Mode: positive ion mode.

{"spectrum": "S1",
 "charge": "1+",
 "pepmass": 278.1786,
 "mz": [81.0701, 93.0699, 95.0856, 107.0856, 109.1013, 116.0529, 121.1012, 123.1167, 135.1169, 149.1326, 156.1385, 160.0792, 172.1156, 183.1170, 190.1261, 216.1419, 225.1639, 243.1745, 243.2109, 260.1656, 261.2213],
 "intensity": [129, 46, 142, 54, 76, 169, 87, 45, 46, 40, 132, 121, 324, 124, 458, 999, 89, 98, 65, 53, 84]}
Formula candidates: C13H28NO3S+ (76% of fragment height). Top candidate: [M+H]+ of C13H27NO3S. Assuming C13H28NO3S+: assigned ions: 216.1419 C11H22NOS+, 190.1261 C9H20NOS+, 172.1156 C9H18NS+, 160.0792 C7H14NOS+, 156.1385 C9H18NO+, 149.1326 C11H17+, 135.1169 C10H15+, 123.1167 C9H15+, 121.1012 C9H13+, 116.0529 C5H10NS+, 109.1013 C8H13+, 107.0856 C8H11+, 95.0856 C7H11+, 93.0699 C7H9+, 81.0701 C6H9+. Observed at 591 s.

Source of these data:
Source given for the study: environmental samples
Mass spectrometer: Q Exactive
Study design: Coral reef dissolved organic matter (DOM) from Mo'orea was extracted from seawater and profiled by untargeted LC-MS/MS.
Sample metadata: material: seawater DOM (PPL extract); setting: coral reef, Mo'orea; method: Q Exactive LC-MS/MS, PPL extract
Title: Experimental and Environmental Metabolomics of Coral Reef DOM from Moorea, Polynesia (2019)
